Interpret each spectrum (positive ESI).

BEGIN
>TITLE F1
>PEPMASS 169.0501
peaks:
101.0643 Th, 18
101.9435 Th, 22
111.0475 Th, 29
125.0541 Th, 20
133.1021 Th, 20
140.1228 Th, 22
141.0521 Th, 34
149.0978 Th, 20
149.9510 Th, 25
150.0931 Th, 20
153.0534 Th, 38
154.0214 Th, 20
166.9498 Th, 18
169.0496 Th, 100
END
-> Best ion formula, uncertain: C8H9O4+. Some main peaks are unassigned, so the spectrum may be mixed. Retention time: 1.2 min.

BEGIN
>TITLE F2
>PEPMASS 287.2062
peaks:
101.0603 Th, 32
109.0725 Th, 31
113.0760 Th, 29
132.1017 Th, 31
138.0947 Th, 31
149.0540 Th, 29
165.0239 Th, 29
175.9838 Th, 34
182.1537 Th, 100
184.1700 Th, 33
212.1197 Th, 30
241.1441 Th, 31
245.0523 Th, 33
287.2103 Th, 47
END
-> By mass alone: 101.0603 C5H9O2+. No formula scored well. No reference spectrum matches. Retention time: 1.3 min.

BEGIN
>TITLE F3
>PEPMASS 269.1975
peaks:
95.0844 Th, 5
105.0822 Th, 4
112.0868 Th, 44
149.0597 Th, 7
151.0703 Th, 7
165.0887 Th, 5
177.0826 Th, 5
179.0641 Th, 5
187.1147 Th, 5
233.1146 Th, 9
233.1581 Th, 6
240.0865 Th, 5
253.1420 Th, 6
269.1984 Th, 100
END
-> No formula scored well. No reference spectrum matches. Retention time: 2.5 min.

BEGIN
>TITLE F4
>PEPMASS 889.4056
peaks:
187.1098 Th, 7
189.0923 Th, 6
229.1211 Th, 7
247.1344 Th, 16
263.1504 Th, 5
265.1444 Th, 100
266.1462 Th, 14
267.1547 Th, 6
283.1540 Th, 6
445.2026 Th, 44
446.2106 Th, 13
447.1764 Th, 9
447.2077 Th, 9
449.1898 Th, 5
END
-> Best ion formula, uncertain: C42H65O20+. (p = 0.68). Retention time: 2.6 min.
Peak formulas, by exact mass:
  229.1211 C15H17O2+
  247.1344 C15H19O3+
  263.1504 C12H23O6+
  265.1444 C15H21O4+
  283.1540 C15H23O5+
  445.2026 C28H29O5+
  446.2106 C28H30O5+•
  447.1764 C34H23O+
  449.1898 C34H25O+

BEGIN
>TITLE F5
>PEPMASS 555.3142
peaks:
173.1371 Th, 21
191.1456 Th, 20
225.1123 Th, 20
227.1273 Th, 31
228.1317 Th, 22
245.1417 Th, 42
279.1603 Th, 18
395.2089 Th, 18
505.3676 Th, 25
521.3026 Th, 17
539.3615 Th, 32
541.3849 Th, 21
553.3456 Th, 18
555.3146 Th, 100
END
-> Best ion formula, uncertain: C27H48NaO10+. This ion alone may not settle the call. Some main peaks are unassigned, so the spectrum may be mixed. Retention time: 5.0 min.

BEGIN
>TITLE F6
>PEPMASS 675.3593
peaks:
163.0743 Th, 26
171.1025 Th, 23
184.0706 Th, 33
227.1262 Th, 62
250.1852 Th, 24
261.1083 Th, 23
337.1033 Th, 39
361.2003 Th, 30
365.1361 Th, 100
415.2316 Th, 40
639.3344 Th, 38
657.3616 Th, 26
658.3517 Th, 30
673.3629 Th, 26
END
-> Precursor loses 2 H2O to 639.3344. By mass alone: 171.1025 C9H15O3+. No formula scored well. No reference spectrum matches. Retention time: 5.1 min.

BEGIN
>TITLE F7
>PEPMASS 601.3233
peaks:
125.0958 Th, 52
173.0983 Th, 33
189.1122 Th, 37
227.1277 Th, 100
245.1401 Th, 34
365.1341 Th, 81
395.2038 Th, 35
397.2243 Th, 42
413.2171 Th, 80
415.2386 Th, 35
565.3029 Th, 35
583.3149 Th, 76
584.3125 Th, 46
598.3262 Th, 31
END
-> Precursor loses 2 H2O to 565.3029. No formula scored well. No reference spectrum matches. Retention time: 5.2 min.

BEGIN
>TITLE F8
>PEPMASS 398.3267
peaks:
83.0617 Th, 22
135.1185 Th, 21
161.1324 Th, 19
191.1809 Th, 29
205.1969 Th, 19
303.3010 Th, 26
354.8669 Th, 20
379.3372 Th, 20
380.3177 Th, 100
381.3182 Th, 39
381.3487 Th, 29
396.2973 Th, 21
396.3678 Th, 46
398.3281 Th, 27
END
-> Best ion formula, uncertain: C23H44NO4+. Some main peaks are unassigned, so the spectrum may be mixed. Retention time: 7.7 min.

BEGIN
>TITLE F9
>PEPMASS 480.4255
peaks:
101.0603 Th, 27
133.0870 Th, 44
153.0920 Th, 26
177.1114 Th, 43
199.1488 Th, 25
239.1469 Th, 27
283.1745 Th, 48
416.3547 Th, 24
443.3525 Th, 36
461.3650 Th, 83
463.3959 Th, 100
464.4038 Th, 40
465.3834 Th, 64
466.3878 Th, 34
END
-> Best ion formula, uncertain: C26H58NO6+. This scan alone may not settle the call. Some main peaks are unassigned, so the spectrum may be mixed. Retention time: 8.1 min.

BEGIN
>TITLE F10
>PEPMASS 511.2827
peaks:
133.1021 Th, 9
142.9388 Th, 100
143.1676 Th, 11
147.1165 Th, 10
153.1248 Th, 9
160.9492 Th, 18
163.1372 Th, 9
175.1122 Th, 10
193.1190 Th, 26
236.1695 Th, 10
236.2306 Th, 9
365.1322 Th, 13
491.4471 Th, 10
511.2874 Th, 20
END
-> By mass alone: 147.1165 C11H15+, 133.1021 C10H13+. No formula scored well. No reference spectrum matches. Retention time: 9.1 min.

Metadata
Organism or sample type: Homo sapiens
Mass spectrometer: maXis
Preparation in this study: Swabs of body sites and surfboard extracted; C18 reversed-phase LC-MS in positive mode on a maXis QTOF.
Run details: material: skin swab: Naval; method: C18 reversed phase, positive mode, maXis
Project: Surferbiome Ireland
